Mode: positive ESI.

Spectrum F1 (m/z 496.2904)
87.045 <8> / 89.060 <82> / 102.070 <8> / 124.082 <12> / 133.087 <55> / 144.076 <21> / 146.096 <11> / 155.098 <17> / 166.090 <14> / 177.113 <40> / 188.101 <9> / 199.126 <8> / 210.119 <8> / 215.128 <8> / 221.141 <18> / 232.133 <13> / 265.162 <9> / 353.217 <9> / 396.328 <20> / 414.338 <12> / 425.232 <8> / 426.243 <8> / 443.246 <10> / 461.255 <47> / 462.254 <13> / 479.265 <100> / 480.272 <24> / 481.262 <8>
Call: Precursor loses NH3 to 479.265. Small ions: 146.096 C10H12N+, 144.076 C5H10N3O2+, 89.060 C4H9O2+, 87.045 C4H7O2+. Possible markers: 89.060 (polyethylene glycol unit). Elutes at 3.7 min.

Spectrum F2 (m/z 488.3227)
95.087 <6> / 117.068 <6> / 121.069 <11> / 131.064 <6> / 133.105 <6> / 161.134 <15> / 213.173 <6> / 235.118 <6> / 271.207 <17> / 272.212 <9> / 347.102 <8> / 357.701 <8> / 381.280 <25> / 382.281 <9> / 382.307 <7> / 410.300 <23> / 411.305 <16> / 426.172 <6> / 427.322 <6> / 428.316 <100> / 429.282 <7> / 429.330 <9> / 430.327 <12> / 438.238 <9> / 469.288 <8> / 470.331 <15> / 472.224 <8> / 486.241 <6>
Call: No confident match or formula. Elutes at 4.6 min.

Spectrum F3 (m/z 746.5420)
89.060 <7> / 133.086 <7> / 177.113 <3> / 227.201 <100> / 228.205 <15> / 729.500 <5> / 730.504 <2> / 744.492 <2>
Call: Small ions: 89.060 C4H9O2+. Elutes at 6.2 min.

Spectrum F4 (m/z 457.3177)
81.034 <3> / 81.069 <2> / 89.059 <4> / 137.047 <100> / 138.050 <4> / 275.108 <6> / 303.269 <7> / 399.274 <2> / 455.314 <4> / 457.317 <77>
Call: Tentative composition C26H41N4O3+. Elutes at 6.3 min.
Peak formulas, by exact mass: 457.317 precursor; 303.269 C21H35O+ loss of C5H6N4O2; 137.047 C7H7NO2+•

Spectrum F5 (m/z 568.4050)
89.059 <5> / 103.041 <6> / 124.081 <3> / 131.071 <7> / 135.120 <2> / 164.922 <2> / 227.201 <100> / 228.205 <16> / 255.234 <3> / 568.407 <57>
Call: Tentative composition C28H58NO10+. Class: Fatty Acyls. Elutes at 7.0 min.
Peak formulas, by exact mass: 568.407 precursor; 227.201 C14H27O2+; 131.071 C6H11O3+; 89.059 C4H9O2+

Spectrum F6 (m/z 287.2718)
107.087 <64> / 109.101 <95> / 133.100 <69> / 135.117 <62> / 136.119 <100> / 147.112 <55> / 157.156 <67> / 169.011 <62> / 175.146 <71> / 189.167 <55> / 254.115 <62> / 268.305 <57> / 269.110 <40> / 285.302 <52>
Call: Tentative composition C21H35+. A better scan would help confirm this. Elutes at 7.3 min.

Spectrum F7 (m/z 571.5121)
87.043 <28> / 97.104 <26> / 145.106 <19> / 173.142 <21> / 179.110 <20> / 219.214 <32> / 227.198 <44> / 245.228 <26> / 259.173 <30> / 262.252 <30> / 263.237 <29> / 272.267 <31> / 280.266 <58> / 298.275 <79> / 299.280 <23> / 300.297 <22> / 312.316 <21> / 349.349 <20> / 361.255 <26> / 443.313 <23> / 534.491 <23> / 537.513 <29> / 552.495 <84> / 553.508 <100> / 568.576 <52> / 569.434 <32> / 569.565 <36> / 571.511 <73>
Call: Tentative composition C34H68NO5+. What was isolated is the M+1 isotope of that ion. Elutes at 8.9 min.

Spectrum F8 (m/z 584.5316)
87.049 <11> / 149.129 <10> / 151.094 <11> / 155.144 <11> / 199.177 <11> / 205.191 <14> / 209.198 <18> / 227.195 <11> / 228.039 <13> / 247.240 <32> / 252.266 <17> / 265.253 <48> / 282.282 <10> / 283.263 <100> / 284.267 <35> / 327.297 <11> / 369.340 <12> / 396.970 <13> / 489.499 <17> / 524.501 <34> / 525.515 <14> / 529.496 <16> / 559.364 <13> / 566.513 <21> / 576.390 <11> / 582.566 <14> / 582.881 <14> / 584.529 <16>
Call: Tentative composition C36H71O5+. What was isolated is the M+1 isotope of that ion. Elutes at 9.6 min.

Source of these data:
Organism: Homo sapiens
Acquired on: maXis
Study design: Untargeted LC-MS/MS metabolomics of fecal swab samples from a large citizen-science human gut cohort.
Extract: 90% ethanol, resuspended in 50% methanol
Material: feces
Project: AmericanGut3K dataset
